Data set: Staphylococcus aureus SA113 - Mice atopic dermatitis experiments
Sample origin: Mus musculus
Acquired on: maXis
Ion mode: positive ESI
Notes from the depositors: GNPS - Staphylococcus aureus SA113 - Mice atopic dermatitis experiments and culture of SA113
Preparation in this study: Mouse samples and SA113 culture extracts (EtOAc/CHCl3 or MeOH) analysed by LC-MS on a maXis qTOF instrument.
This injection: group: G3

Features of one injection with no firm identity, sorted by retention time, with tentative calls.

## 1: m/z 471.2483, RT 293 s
strong (>30%): 227.1282 [C12H19O4+] 245.1343 [C19H17+] 453.2480
medium (5-30%): 137.1319 [C10H17+] 163.1119 [C11H15O+] 228.1327 283.1535 [C15H23O5+] 455.2620 469.2539 471.2511 [C26H40KO5+ precursor]
Annotation: Tentative composition C26H40KO5+. Another ion of the same compound would help confirm this. Confidence 0.77.

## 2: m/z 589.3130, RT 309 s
strong (>30%): 227.1292 [C12H19O4+] 383.2020 401.2171 [C20H33O8+] 415.2272 571.3101 [C29H47O11+]
medium (5-30%): 171.1010 [C9H15O3+] 213.1095 402.2202 553.2988 [C29H45O10+] 572.3085
Annotation: Tentative composition C29H49O12+.

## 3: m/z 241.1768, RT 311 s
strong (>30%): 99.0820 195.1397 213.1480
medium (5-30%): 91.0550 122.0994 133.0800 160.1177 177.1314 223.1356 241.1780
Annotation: Mass differences fit C2H4 to 213.1480. Tentative formulas, best first: C14H25O3+, score 0.34. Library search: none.

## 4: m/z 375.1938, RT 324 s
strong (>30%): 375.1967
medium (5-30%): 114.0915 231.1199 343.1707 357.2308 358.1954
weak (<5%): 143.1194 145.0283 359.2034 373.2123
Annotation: Mass differences fit CH4O to 343.1707. Low-mass fragments fit 143.1194 C7H15N2O+. No confident formula. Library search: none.

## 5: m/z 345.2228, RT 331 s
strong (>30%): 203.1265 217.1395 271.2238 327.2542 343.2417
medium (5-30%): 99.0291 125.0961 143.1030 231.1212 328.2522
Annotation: Mass differences fit C2H2O3 to 271.2238. No confident formula. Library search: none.

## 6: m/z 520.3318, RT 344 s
strong (>30%): 184.0754
medium (5-30%): 99.0437 [C5H7O2+] 104.1062 [C5H14NO+] 125.0053 227.1461 231.1299 251.1295 [C14H19O4+] 273.1715 429.3415 517.3126
Annotation: Tentatively the lipid LPC 18:2 (C26H50NO7P, [M+H]+). Confidence 0.53.

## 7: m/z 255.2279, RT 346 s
strong (>30%): 219.2110 [C16H27+] 237.2198 [C16H29O+] 255.2313 [C16H31O2+ precursor]
medium (5-30%): 97.1000 [C7H13+] 123.1188 125.0942 153.1285 [C10H17O+] 167.1413 185.1495 238.2270
Annotation: Tentative composition C16H31O2+. Confidence 0.54.
Possible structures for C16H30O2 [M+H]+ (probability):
5-hexadecanolide, CCCCCCCCCCCC1CCCC(=O)O1, p=0.07
5-Dodecyldihydro-2(3H)-furanone, CCCCCCCCCCCCC1CCC(=O)O1, p=0.03
none of these, p=0.90

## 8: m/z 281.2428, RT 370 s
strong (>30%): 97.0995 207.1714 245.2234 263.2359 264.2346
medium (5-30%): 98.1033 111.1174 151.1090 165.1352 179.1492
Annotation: Mass differences fit H2O to 263.2359, 2 H2O to 245.2234. No confident formula. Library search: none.

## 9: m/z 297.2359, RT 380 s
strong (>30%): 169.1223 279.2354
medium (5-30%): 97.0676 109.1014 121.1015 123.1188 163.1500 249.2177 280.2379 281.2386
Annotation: Low-mass fragments fit 163.1500 C12H19+. No confident formula. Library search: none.

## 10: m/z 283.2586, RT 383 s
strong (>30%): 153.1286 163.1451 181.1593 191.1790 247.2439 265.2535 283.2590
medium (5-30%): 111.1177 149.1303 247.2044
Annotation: Tentative formulas, best first: C18H35O2+, score 0.14. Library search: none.

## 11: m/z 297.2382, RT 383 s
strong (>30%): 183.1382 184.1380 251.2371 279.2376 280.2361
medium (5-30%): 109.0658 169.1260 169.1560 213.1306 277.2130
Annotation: Tentative composition C18H33O3+. This scan alone may not settle the call. Some main peaks are unassigned, so the spectrum may be mixed.

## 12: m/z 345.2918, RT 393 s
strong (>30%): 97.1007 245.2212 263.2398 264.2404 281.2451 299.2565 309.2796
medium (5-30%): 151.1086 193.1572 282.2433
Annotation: Low-mass fragments fit 97.1007 C7H13+. No confident formula. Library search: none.

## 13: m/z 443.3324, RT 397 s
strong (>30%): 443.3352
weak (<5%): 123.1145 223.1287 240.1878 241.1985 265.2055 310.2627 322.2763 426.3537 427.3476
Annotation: No confident formula. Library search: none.

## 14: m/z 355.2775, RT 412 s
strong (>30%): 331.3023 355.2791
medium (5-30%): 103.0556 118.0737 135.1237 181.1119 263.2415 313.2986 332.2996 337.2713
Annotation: Mass differences fit H2O to 337.2713. No confident formula. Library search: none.

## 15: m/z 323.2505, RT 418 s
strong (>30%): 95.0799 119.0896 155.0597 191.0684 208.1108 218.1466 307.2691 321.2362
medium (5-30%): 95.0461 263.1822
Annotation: The ion is C18H36NaO3+. Another ion of the same compound would help confirm this.

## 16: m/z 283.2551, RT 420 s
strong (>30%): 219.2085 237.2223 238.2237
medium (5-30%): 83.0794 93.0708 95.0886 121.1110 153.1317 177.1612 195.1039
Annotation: No confident formula. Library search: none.

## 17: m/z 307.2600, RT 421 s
strong (>30%): 109.1015 [C8H13+] 261.2213 [C18H29O+] 307.2636 [C20H35O2+ precursor]
medium (5-30%): 93.0688 [C7H9+] 95.0846 [C7H11+] 151.1117 [C10H15O+] 151.1465 163.1525 165.1284 [C11H17O+] 262.2324
Annotation: Tentative composition C20H35O2+. Confidence 0.87.

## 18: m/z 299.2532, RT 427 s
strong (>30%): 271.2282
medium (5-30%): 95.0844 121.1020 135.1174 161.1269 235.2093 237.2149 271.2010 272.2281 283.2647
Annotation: Tentative formulas, best first: C18H35O3+, score 0.22. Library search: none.

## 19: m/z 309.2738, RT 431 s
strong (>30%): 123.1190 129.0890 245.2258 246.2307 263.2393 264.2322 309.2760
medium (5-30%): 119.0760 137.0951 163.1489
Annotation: Tentatively the lipid FA 18:2 ethyl ester (C20H36O2, [M+H]+). Some main peaks are unassigned, so the spectrum may be mixed.

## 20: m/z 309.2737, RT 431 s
strong (>30%): 245.2264 [C18H29+] 246.2315 263.2380 [C18H31O+]
medium (5-30%): 83.0859 [C6H11+] 91.0550 [C7H7+] 97.1045 111.1173 [C8H15+] 161.1242 179.1756 309.2776 [C20H37O2+ precursor]
Annotation: Tentatively the lipid FA 18:2 ethyl ester (C20H36O2, [M+H]+). Confidence 0.56.

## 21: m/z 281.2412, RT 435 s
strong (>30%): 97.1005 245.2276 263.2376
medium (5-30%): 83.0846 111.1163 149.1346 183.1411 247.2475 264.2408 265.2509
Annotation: No confident formula. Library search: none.

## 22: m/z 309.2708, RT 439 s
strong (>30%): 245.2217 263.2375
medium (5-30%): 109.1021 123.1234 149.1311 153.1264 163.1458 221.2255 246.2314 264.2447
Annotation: Low-mass fragments fit 109.1021 C8H13+. No confident formula. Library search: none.

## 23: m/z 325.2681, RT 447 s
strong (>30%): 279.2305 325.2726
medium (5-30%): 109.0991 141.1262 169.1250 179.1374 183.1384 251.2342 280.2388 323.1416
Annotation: Mass differences fit C2H6O to 279.2305. Tentative formulas, best first: C20H37O3+, score 0.25. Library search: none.
